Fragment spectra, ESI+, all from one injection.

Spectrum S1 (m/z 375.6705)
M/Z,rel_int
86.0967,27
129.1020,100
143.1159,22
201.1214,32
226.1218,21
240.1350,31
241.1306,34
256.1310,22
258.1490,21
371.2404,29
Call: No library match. No formula scored well. Low-mass fragments fit 129.1020 C6H13N2O+, 86.0967 C5H12N+. Possible markers: 86.0967 (leucine or isoleucine immonium). tR 189 s.

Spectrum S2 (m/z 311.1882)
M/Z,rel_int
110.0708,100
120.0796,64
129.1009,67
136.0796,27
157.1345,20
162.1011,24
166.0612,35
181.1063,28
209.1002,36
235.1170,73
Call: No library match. No formula scored well. Low-mass fragments fit 110.0708 C5H8N3+. Possible markers: 110.0708 (histidine immonium). tR 186 s.

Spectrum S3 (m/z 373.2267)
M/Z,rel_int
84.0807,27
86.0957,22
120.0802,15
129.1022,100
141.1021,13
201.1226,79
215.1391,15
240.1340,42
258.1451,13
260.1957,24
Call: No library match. No formula scored well. Low-mass fragments fit 141.1021 C7H13N2O+, 129.1022 C6H13N2O+, 120.0802 C8H10N+, 86.0957 C5H12N+, 84.0807 C5H10N+. Possible markers: 86.0957 (leucine or isoleucine immonium), 84.0807 (lysine or pipecolate immonium). tR 181 s.

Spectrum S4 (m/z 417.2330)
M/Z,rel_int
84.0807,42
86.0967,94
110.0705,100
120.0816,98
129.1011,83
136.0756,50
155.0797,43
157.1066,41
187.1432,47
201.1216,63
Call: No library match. No formula scored well. Low-mass fragments fit 136.0756 C8H10NO+, 110.0705 C5H8N3+, 86.0967 C5H12N+, 84.0807 C5H10N+. Possible markers: 136.0756 (tyrosine immonium), 110.0705 (histidine immonium), 86.0967 (leucine or isoleucine immonium). tR 189 s.

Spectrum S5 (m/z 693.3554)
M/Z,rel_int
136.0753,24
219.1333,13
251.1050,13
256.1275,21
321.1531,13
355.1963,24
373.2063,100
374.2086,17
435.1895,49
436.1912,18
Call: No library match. No formula scored well. Low-mass fragments fit 136.0753 C8H10NO+. Possible markers: 136.0753 (tyrosine immonium). tR 187 s.

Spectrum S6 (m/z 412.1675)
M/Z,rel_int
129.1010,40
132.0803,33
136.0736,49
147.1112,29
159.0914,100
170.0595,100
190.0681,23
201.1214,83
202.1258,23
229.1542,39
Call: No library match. No formula scored well. Low-mass fragments fit 159.0914 C10H11N2+, 132.0803 C9H10N+. Possible markers: 159.0914 (tryptophan immonium). tR 184 s.

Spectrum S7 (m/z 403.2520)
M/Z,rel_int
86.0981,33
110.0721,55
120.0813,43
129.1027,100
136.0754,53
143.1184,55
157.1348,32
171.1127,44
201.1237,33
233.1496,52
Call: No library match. No formula scored well. Low-mass fragments fit 171.1127 C8H15N2O2+, 136.0754 C8H10NO+. Possible markers: 136.0754 (tyrosine immonium). tR 183 s.

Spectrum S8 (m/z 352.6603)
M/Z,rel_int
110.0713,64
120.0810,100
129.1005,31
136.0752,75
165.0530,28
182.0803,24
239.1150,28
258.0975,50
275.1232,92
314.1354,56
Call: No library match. No formula scored well. Low-mass fragments fit 136.0752 C8H10NO+, 120.0810 C8H10N+, 110.0713 C5H8N3+. Possible markers: 136.0752 (tyrosine immonium), 120.0810 (phenylalanine immonium), 110.0713 (histidine immonium). tR 183 s.

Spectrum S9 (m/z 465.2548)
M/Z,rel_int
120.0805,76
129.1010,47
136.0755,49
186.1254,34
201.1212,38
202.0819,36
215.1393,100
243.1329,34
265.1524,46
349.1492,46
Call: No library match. No formula scored well. Low-mass fragments fit 136.0755 C8H10NO+, 120.0805 C8H10N+. Possible markers: 136.0755 (tyrosine immonium), 120.0805 (phenylalanine immonium). tR 190 s.

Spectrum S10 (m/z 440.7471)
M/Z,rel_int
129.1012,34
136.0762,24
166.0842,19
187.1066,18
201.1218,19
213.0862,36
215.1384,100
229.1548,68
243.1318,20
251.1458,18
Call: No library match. No formula scored well. tR 183 s.

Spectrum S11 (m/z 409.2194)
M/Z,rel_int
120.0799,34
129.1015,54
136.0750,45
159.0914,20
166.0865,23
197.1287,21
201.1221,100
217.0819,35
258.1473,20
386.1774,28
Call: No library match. No formula scored well. Low-mass fragments fit 166.0865 C9H12NO2+, 159.0914 C10H11N2+, 136.0750 C8H10NO+. Possible markers: 159.0914 (tryptophan immonium), 136.0750 (tyrosine immonium). tR 183 s.

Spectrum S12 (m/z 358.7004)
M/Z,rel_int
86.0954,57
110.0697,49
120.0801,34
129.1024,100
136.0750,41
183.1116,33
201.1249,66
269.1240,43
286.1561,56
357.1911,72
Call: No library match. No formula scored well. Low-mass fragments fit 129.1024 C6H13N2O+, 120.0801 C8H10N+. Possible markers: 120.0801 (phenylalanine immonium). tR 182 s.

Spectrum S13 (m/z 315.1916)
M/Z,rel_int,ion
84.0793,19,
110.0705,98,
120.0797,84,C8H10N+
129.1019,57,C6H13N2O+
156.0766,16,
164.1175,49,
188.0716,17,
209.1379,100,C9H21O5+
210.1436,16,
237.1355,26,C13H19NO3+•
Call: Ion formula probably C15H27N2O5+. A better scan would help confirm this. (p = 0.72). tR 187 s.

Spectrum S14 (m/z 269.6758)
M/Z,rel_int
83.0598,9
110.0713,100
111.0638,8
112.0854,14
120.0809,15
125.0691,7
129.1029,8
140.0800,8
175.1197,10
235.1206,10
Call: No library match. No formula scored well. tR 181 s.

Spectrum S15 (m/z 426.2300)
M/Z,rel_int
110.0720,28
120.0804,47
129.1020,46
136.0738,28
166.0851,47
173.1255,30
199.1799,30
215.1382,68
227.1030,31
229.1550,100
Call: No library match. No formula scored well. Low-mass fragments fit 129.1020 C6H13N2O+, 120.0804 C8H10N+. Possible markers: 120.0804 (phenylalanine immonium). tR 182 s.

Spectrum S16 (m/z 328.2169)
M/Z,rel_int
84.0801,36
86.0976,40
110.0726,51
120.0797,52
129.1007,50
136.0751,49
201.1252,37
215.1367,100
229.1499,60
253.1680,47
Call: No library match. No formula scored well. Low-mass fragments fit 84.0801 C5H10N+. Possible markers: 84.0801 (lysine or pipecolate immonium). tR 185 s.

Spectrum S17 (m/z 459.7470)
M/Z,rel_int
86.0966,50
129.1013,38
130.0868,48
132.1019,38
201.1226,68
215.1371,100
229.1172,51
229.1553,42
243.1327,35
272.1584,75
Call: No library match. No formula scored well. Low-mass fragments fit 132.1019 C6H14NO2+, 86.0966 C5H12N+. Possible markers: 86.0966 (leucine or isoleucine immonium). tR 187 s.

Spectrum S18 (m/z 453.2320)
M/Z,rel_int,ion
110.0724,19,
120.0816,17,C8H10N+
136.0748,100,C8H10NO+
143.1173,17,C7H15N2O+
156.0768,15,C6H10N3O2+
173.1278,47,C8H17N2O2+
193.0981,27,
201.1227,26,C9H17N2O3+
229.1565,23,C14H19N3+•
253.1177,49,C12H17N2O4+
Call: Tentatively CC(C)CC(NC(=O)C(N)CO)C(=O)NC(Cc1ccc(O)cc1)C(=O)NC(C)C(=O)O or a related isomer (C21H32N4O7, [M+H]+). Likely class: Polypeptides. A better scan would help confirm this. (p = 0.51). tR 186 s.
Structure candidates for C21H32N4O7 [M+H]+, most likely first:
CC(C)CC(NC(=O)C(N)CO)C(=O)NC(Cc1ccc(O)cc1)C(=O)NC(C)C(=O)O (13%)
CCC(C)C(NC(=O)C(N)CO)C(=O)NC(Cc1ccc(O)cc1)C(=O)NC(C)C(=O)O (in silico) (3%)
other (84%)

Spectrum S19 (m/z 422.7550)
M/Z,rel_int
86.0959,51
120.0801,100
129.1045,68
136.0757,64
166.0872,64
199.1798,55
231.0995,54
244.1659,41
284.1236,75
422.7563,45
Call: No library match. No formula scored well. Low-mass fragments fit 136.0757 C8H10NO+, 120.0801 C8H10N+, 86.0959 C5H12N+. Possible markers: 136.0757 (tyrosine immonium), 120.0801 (phenylalanine immonium), 86.0959 (leucine or isoleucine immonium). tR 183 s.

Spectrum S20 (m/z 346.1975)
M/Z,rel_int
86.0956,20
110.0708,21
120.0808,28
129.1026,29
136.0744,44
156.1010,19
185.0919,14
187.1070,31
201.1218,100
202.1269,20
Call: Composition C15H28N3O6+; not identified further. A better scan would help confirm this. tR 186 s.

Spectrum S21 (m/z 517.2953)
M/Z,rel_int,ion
110.0709,90,C5H8N3+
129.1014,80,C6H13N2O+
136.0766,100,
159.0855,52,
201.1241,93,
203.1052,47,C11H13N3O+•
215.1391,55,C10H19N2O3+
229.1158,62,C8H15N5O3+•
229.1541,60,C11H21N2O3+
269.1213,71,
Call: Ion C22H41N6O8+, likely [M+H]+ of C22H40N6O8; structure open. A better scan would help confirm this. (p = 0.80). tR 186 s.

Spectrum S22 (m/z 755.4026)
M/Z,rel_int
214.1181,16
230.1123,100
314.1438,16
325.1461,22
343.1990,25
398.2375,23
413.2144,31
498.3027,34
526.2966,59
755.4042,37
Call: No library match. No formula scored well. tR 190 s.

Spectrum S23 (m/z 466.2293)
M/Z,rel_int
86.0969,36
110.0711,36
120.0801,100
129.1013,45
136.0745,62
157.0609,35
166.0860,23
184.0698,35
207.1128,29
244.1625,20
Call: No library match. No formula scored well. Low-mass fragments fit 157.0609 C6H9N2O3+, 120.0801 C8H10N+, 110.0711 C5H8N3+. Possible markers: 120.0801 (phenylalanine immonium), 110.0711 (histidine immonium). tR 186 s.

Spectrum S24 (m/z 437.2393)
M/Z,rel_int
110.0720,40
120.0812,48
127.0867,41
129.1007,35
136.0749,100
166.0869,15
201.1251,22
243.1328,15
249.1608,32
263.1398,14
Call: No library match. No formula scored well. Low-mass fragments fit 127.0867 C6H11N2O+. tR 185 s.

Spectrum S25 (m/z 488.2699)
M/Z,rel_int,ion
86.0959,38,C5H12N+
102.0558,23,C4H8NO2+
129.1004,56,
197.1289,45,C10H17N2O2+
201.1228,100,C9H17N2O3+
229.1174,30,C10H17N2O4+
229.1551,26,C11H21N2O3+
231.0964,23,C9H15N2O5+
242.1492,41,C11H20N3O3+
243.1317,36,C9H17N5O3+•
Call: Ion C21H38N5O8+, likely [M+H]+ of C21H37N5O8; structure open. A better scan would help confirm this. (p = 0.87). tR 182 s.

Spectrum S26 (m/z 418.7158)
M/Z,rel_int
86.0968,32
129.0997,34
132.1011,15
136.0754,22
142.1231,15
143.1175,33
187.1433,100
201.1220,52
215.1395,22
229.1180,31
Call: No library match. No formula scored well. Low-mass fragments fit 143.1175 C7H15N2O+, 136.0754 C8H10NO+, 86.0968 C5H12N+. Possible markers: 136.0754 (tyrosine immonium), 86.0968 (leucine or isoleucine immonium). tR 186 s.

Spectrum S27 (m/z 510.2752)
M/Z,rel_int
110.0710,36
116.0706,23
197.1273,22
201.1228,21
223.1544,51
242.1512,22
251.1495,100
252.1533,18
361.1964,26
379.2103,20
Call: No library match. No formula scored well. Low-mass fragments fit 116.0706 C5H10NO2+, 110.0710 C5H8N3+. Possible markers: 110.0710 (histidine immonium). tR 189 s.

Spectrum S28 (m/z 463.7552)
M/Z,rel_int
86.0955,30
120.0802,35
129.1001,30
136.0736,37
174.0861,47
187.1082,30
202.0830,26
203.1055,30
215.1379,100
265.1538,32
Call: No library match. No formula scored well. Low-mass fragments fit 120.0802 C8H10N+. Possible markers: 120.0802 (phenylalanine immonium). tR 183 s.

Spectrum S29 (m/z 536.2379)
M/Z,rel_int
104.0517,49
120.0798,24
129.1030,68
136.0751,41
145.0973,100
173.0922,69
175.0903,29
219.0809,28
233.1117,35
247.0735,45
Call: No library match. No formula scored well. Low-mass fragments fit 173.0922 C7H13N2O3+, 145.0973 C6H13N2O2+, 136.0751 C8H10NO+. Possible markers: 136.0751 (tyrosine immonium). tR 188 s.

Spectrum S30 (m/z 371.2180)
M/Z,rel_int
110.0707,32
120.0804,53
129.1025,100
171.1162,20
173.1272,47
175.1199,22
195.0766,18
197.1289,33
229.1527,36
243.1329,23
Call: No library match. No formula scored well. Low-mass fragments fit 171.1162 C13H15+, 129.1025 C6H13N2O+, 120.0804 C8H10N+, 110.0707 C5H8N3+. Possible markers: 120.0804 (phenylalanine immonium), 110.0707 (histidine immonium). tR 188 s.

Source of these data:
Species: Homo sapiens
Instrument: maXis
Preparation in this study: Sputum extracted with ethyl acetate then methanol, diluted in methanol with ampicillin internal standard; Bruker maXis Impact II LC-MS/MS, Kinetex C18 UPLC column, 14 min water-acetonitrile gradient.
Material: sputum
Clinical group: cystic fibrosis
Extract: ethyl acetate and methanol
Method: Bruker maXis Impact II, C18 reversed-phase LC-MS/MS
Project: Longitudinal CF Sputum Samples
Repository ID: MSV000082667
